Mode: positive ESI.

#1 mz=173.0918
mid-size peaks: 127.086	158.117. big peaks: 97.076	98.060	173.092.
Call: C7H13N2O3+; most likely C7H12N2O3 as [M+H]+. No structure assigned. Elutes at 9.7 min. Collision energy 35.
Assigned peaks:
97.076 = C5H9N2+ (C2H4O3 lost)
98.060 = C5H8NO+ (C2H5NO2 lost)
127.086 = C6H11N2O+ (CH2O2 lost)
173.092 = C7H13N2O3+ precursor
Possible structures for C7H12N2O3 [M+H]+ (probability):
O=C1COC2CCN(O)CC2N1 14%
2-[(6-amino-2,3,4,5-tetrahydropyridin-5-yl)oxy]acetic acid, NC1=NCCCC1OCC(=O)O 8%
other 78%

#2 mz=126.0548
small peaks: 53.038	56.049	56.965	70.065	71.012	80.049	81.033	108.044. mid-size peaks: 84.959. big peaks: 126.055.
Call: C6H8NO2+; most likely C6H7NO2 as [M+H]+. No structure assigned. Elutes at 9.7 min. Collision energy 35.
Assigned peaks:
53.038 = C4H5+ (C2H3NO2 lost)
56.049 = C3H6N+ (C3H2O2 lost)
70.065 = C4H8N+ (C2O2 lost)
71.012 = C3H3O2+ (C3H5N lost)
80.049 = C5H6N+ (CH2O2 lost)
81.033 = C5H5O+ (CH3NO lost)
108.044 = C6H6NO+ (H2O lost)
126.055 = C6H8NO2+ precursor
Possible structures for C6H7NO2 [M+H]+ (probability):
7-methyl-4H-1,4-oxazepin-5-one, CC1=CC(=O)NC=CO1 9%
2-methyl-4H-1,4-oxazepin-5-one, CC1=CNC(=O)C=CO1 6%
Cc1occc(=O)c1N (in silico) 4%
2-methyl-1,4-oxazepin-6-ol, CC1=CN=CC(O)=CO1 3%
Cc1c(N)occc1=O (in silico) 3%
other 75%

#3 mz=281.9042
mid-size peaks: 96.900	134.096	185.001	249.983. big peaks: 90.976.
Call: Reads as inorganic or metal-containing ion. Elutes at 9.7 min. Collision energy 35.

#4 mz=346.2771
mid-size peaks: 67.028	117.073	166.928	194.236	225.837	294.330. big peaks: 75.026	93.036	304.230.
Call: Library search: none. Tentative formulas, best first: C19H40NO2S+ (62% of fragment height). If right, neutral C19H39NO2S, [M+H]+. Under C19H40NO2S+: fragment formulas: 304.230 C16H34NO2S+, 117.073 C6H13S+, 93.036 C3H9OS+, 75.026 C3H7S+. Neutral losses: C3H6 to 304.230. Elutes at 9.7 min. Collision energy 35.

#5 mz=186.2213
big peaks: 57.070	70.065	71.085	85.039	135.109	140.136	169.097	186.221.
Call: Ion formula probably C12H28N+. Much of the strong signal is not assigned to this ion. The spectrum may be mixed. Elutes at 9.7 min. Collision energy 35.

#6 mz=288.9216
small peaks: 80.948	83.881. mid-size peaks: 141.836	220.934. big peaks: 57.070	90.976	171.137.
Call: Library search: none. No formula scored well. Elutes at 9.7 min. Collision energy 35.

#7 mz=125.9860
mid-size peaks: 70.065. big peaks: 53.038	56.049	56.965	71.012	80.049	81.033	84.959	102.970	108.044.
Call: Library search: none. No formula scored well. The spectrum may be mixed. Elutes at 9.7 min. Collision energy 35.

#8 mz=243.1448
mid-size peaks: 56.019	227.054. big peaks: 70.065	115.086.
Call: Ion formula probably C10H19N4O3+. Elutes at 9.7 min. Collision energy 35.
Assigned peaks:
70.065 = C4H8N+ (C6H11N3O3 lost)
115.086 = C5H11N2O+ (C5H8N2O2 lost)
Possible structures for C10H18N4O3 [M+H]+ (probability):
CC(NC(=O)C1CCCN1C(=O)CN)C(N)=O (in silico) 7%
CC(NC(=O)CN)C(=O)N1CCCC1C(N)=O 6%
other 87%

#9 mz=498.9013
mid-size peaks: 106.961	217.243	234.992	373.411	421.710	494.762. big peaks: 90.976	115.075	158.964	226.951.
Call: Reads as salt cluster ion (C7H3O10F6Na6+). Elutes at 9.7 min. Collision energy 35.

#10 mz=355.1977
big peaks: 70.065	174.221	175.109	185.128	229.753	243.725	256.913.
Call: C16H27N4O5+; most likely C16H26N4O5 as [M+H]+. No structure assigned. A better scan would help confirm this. Elutes at 9.7 min. Collision energy 35.
Assigned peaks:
70.065 = C4H8N+
175.109 = C10H13N3+•
185.128 = C9H17N2O2+ (C7H10N2O3 lost)
Possible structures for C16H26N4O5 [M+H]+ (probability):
O=C(NCC(=O)N1CCCC1C(=O)N1CCOCC1)C1CC(O)CN1 (in silico) 10%
other 90%

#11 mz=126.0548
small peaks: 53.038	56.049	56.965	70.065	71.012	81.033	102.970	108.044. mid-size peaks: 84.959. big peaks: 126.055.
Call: C6H8NO2+; most likely C6H7NO2 as [M+H]+. No structure assigned. Elutes at 9.7 min. Collision energy 35.
Assigned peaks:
53.038 = C4H5+ (C2H3NO2 lost)
56.049 = C3H6N+ (C3H2O2 lost)
70.065 = C4H8N+ (C2O2 lost)
71.012 = C3H3O2+ (C3H5N lost)
81.033 = C5H5O+ (CH3NO lost)
108.044 = C6H6NO+ (H2O lost)
126.055 = C6H8NO2+ precursor
Possible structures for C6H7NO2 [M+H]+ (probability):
7-methyl-4H-1,4-oxazepin-5-one, CC1=CC(=O)NC=CO1 9%
2-methyl-4H-1,4-oxazepin-5-one, CC1=CNC(=O)C=CO1 6%
Cc1occc(=O)c1N (in silico) 4%
2-methyl-1,4-oxazepin-6-ol, CC1=CN=CC(O)=CO1 3%
Cc1c(N)occc1=O (in silico) 3%
other 75%

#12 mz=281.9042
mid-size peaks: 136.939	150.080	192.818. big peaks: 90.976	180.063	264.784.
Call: Reads as inorganic or metal-containing ion. Elutes at 9.8 min. Collision energy 35.

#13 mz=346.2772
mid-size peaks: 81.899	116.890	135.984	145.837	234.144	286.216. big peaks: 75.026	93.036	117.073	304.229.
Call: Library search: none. Tentative formulas, best first: C19H40NO2S+ (59% of fragment height). Neutral losses: C3H6 to 304.229. Elutes at 9.8 min. Collision energy 35.

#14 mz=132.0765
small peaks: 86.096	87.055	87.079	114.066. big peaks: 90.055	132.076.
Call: [M+H]+ of C4H9N3O2, probably Creatine, CN(CC(=O)O)C(=N)N. Elutes at 9.8 min. Collision energy 35.
Assigned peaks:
87.055 = C3H7N2O+ (CH3NO lost)
90.055 = C3H8NO2+ (CH2N2 lost)
132.076 = C4H10N3O2+ precursor
Possible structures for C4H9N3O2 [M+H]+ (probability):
Creatine, CN(CC(=O)O)C(=N)N 85%
other 15%

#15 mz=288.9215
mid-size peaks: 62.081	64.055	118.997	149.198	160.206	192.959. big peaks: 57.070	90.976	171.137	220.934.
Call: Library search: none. No formula scored well. Elutes at 9.8 min. Collision energy 35.

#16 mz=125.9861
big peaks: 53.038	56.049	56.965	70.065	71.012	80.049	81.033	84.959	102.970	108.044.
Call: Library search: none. No formula scored well. The spectrum may be mixed. Elutes at 9.8 min. Collision energy 35.

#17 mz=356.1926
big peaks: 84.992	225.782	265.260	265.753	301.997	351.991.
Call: Ion formula C15H26N5O5+; adduct and structure open. A better scan would help confirm this. Much of the strong signal is not assigned to this ion. Elutes at 9.8 min. Collision energy 35.

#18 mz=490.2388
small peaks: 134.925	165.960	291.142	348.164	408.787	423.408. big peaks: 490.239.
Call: Ion formula probably C20H33N7NaO6+. This ion alone may not settle the call. Elutes at 9.8 min. Collision energy 35.

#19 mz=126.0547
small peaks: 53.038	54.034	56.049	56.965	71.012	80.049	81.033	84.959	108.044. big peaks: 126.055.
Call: C6H8NO2+; most likely C6H7NO2 as [M+H]+. No structure assigned. Elutes at 9.8 min. Collision energy 35.
Assigned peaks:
53.038 = C4H5+ (C2H3NO2 lost)
54.034 = C3H4N+ (C3H4O2 lost)
56.049 = C3H6N+ (C3H2O2 lost)
71.012 = C3H3O2+ (C3H5N lost)
80.049 = C5H6N+ (CH2O2 lost)
81.033 = C5H5O+ (CH3NO lost)
108.044 = C6H6NO+ (H2O lost)
126.055 = C6H8NO2+ precursor
Possible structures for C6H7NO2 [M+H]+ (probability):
7-methyl-4H-1,4-oxazepin-5-one, CC1=CC(=O)NC=CO1 9%
2-methyl-4H-1,4-oxazepin-5-one, CC1=CNC(=O)C=CO1 6%
Cc1occc(=O)c1N (in silico) 4%
2-methyl-1,4-oxazepin-6-ol, CC1=CN=CC(O)=CO1 3%
Cc1c(N)occc1=O (in silico) 3%
other 75%

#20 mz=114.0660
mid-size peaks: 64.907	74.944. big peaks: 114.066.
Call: Ion formula C4H8N3O+; adduct and structure open. A better scan would help confirm this. Elutes at 9.8 min. Collision energy 35.

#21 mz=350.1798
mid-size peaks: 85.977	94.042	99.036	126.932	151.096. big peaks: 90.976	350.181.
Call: Ion formula probably C14H25N5NaO4+. This ion alone may not settle the call. The spectrum may be mixed. Elutes at 9.8 min. Collision energy 35.

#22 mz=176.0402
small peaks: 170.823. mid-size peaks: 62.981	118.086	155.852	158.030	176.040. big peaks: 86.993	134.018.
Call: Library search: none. No formula scored well. Neutral losses: H2O to 158.030. Elutes at 9.8 min. Collision energy 35.

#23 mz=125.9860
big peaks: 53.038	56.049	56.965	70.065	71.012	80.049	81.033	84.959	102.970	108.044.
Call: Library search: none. No formula scored well. The spectrum may be mixed. Elutes at 9.8 min. Collision energy 35.

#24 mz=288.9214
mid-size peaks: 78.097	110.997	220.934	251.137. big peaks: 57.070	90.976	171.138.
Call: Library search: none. No formula scored well. Elutes at 9.8 min. Collision energy 35.

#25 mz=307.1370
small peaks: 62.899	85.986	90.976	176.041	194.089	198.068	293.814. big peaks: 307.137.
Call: Ion formula probably C12H20N4NaO4+. A better scan would help confirm this. Elutes at 9.8 min. Collision energy 35.

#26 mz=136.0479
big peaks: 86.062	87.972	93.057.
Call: Ion formula probably C4H7N3NaO+. This ion alone may not settle the call. Elutes at 9.9 min. Collision energy 35.

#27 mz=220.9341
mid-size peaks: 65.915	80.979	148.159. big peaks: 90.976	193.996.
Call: Reads as inorganic or metal-containing ion. Elutes at 9.9 min. Collision energy 35.

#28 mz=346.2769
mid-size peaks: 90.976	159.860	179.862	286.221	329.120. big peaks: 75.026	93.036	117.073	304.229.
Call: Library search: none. Tentative formulas, best first: C19H40NO2S+ (61% of fragment height). Neutral losses: C3H6 to 304.229. Elutes at 9.9 min. Collision energy 35.

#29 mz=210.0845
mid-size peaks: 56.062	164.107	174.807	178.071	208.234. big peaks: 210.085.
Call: Ion formula C7H13N3NaO3+; adduct and structure open. This ion alone may not settle the call. Elutes at 9.9 min. Collision energy 35.

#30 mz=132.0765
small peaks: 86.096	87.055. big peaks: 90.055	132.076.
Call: [M+H]+ of C4H9N3O2, probably Creatine, CN(CC(=O)O)C(=N)N. Likely class: Carboxylic acids and derivatives. Elutes at 9.9 min. Collision energy 35.
Assigned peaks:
87.055 = C3H7N2O+ (CH3NO lost)
90.055 = C3H8NO2+ (CH2N2 lost)
132.076 = C4H10N3O2+ precursor
Possible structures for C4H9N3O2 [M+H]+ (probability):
Creatine, CN(CC(=O)O)C(=N)N 88%
other 12%

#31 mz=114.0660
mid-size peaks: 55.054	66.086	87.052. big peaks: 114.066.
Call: C4H8N3O+; most likely C4H7N3O as [M+H]+. No structure assigned. Elutes at 9.9 min. Collision energy 35.

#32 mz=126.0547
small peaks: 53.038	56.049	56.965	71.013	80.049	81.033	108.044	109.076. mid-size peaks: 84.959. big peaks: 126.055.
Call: C6H8NO2+; most likely C6H7NO2 as [M+H]+. No structure assigned. Elutes at 9.9 min. Collision energy 35.
Assigned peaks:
53.038 = C4H5+ (C2H3NO2 lost)
56.049 = C3H6N+ (C3H2O2 lost)
71.013 = C3H3O2+ (C3H5N lost)
80.049 = C5H6N+ (CH2O2 lost)
81.033 = C5H5O+ (CH3NO lost)
108.044 = C6H6NO+ (H2O lost)
126.055 = C6H8NO2+ precursor
Possible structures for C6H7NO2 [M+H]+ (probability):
7-methyl-4H-1,4-oxazepin-5-one, CC1=CC(=O)NC=CO1 9%
2-methyl-4H-1,4-oxazepin-5-one, CC1=CNC(=O)C=CO1 6%
Cc1occc(=O)c1N (in silico) 4%
2-methyl-1,4-oxazepin-6-ol, CC1=CN=CC(O)=CO1 3%
Cc1c(N)occc1=O (in silico) 3%
other 75%

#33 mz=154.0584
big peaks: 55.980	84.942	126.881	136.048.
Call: Ion formula probably C4H9N3NaO2+. Much of the strong signal is not assigned to this ion. Elutes at 9.9 min. Collision energy 35.

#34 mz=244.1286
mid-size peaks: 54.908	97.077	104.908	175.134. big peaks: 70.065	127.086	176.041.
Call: Ion formula probably C10H18N3O4+. Elutes at 9.9 min. Collision energy 35.
Assigned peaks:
70.065 = C4H8N+ (C6H10N2O4 lost)
127.086 = C6H11N2O+ (C4H7NO3 lost)
Possible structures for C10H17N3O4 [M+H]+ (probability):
Gly-Pro-Ala, CC(NC(=O)C1CCCN1C(=O)CN)C(=O)O 42%
other 58%

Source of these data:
Mass spectrometer: Obitrap ID-X Tribrid
Study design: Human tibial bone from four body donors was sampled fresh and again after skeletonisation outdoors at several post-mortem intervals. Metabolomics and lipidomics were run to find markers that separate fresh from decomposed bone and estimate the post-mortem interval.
This injection: run type: pooled QC; method: HILIC, positive ESI, metabolomics; material: Bone
Data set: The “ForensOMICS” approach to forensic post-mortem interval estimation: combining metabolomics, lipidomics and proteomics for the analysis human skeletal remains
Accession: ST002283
